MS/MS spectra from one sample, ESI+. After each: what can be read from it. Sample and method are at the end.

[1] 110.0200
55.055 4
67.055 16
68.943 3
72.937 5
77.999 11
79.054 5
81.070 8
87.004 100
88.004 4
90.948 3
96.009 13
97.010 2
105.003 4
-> Likely magnesium adduct ion: MgC2H4N3O+. This scan alone may not settle the call. It comes off at 3.8 min.

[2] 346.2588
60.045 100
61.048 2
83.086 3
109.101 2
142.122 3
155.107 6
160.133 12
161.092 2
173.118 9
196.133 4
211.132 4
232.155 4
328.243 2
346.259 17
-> Tentative composition C18H36NO5+. This scan alone may not settle the call. It comes off at 3.8 min.
Peak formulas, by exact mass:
- 60.045 C2H6NO+
- 155.107 C9H15O2+
- 160.133 C8H18NO2+
- 173.118 C9H17O3+
- 346.259 C18H36NO5+ (precursor)

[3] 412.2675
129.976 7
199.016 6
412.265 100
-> Tentative composition C20H39NNaO6+. Another ion of the same compound would help confirm this. It comes off at 3.8 min.
Peak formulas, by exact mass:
- 129.976 CHNNaO5+
- 412.265 C20H39NNaO6+ (precursor)

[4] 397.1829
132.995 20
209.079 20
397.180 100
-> Ion formula C18H30NaO8+; adduct and structure open. This scan alone may not settle the call. It comes off at 3.8 min.

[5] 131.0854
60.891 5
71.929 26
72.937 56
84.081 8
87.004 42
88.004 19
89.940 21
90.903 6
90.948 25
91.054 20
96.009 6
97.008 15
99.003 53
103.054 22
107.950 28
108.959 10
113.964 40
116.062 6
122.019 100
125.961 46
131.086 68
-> Tentative composition C10H11+. Some main peaks are unassigned, so the spectrum may be mixed. It comes off at 3.8 min.

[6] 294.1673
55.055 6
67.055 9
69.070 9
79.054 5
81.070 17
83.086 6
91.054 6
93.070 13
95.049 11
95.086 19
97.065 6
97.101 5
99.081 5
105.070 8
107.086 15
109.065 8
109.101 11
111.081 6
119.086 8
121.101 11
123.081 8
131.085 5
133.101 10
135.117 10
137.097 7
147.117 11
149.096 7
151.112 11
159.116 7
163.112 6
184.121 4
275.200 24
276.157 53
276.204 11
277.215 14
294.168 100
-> Tentative composition C14H25NNaO4+. Another ion of the same compound would help confirm this. It comes off at 3.8 min.
Peak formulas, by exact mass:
- 55.055 C4H7+
- 67.055 C5H7+
- 69.070 C5H9+
- 79.054 C6H7+
- 81.070 C6H9+
- 83.086 C6H11+
- 91.054 C7H7+
- 93.070 C7H9+
- 95.049 C6H7O+
- 95.086 C7H11+
- 97.065 C6H9O+
- 97.101 C7H13+
- 99.081 C6H11O+
- 105.070 C8H9+
- 107.086 C8H11+
- 109.065 C7H9O+
- 109.101 C8H13+
- 111.081 C7H11O+
- 119.086 C9H11+
- 121.101 C9H13+
- 123.081 C8H11O+
- 131.085 C10H11+
- 133.101 C10H13+
- 135.117 C10H15+
- 137.097 C9H13O+
- 147.117 C11H15+
- 149.096 C10H13O+
- 151.112 C10H15O+
- 159.116 C12H15+
- 163.112 C11H15O+
- 276.157 C14H23NNaO3+
- 294.168 C14H25NNaO4+ (precursor)

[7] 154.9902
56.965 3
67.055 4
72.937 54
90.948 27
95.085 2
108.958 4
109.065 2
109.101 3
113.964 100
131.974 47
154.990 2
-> Likely inorganic or metal-containing ion. It comes off at 3.9 min.

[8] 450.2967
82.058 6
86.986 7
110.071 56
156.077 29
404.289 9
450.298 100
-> C24H40N3O5+; most likely C24H39N3O5 as [M+H]+. No structure assigned. Likely class: Carboxylic acids and derivatives. This scan alone may not settle the call. It comes off at 3.9 min.
Peak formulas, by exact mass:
- 110.071 C5H8N3+
- 156.077 C6H10N3O2+
- 450.298 C24H40N3O5+ (precursor)

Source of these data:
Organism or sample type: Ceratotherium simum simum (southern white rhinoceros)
Acquired on: Q Exactive
Preparation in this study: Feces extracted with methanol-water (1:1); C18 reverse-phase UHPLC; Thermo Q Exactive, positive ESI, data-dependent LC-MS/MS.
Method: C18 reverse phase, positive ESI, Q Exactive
Latitude and longitude as deposited: 32.88 N, 117.23 W
Health: healthy
Setting: zoo
Extract: methanol-water (1:1)
Sex: female
Material: feces
Project: SD Zoo - Rhino fecal samples 2019
Repository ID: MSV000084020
